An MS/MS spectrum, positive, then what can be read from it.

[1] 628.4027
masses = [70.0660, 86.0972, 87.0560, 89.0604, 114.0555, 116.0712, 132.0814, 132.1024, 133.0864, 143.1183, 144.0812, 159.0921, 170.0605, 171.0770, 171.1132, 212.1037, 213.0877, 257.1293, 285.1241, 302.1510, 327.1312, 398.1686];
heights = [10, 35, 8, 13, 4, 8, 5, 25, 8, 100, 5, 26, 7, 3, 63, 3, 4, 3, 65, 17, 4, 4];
assignment = ["C4H8N+", "C5H12N+", "C3H7N2O+", "", "C5H8NO2+", "C5H10NO2+", "C9H10N+", "C6H14NO2+", "", "C7H15N2O+", "C10H10N+", "C10H11N2+", "C11H8NO+", "", "C8H15N2O2+", "", "", "", "C16H17N2O3+", "C16H20N3O3+", "C13H19N4O6+", ""]
C29H54N7O8+; most likely C29H53N7O8 as [M+H]+. No structure assigned. This scan alone may not settle the call. Observed at 582 s.

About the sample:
Organism: Mus musculus
Instrument: Q-Exactive
Study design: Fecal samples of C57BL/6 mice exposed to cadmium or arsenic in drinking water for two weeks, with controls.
Method: nanoLC Q-Exactive positive DDA
Strain: C57BL/6
Medium: drinking water
Time: 2 weeks exposure
Material: feces
Title: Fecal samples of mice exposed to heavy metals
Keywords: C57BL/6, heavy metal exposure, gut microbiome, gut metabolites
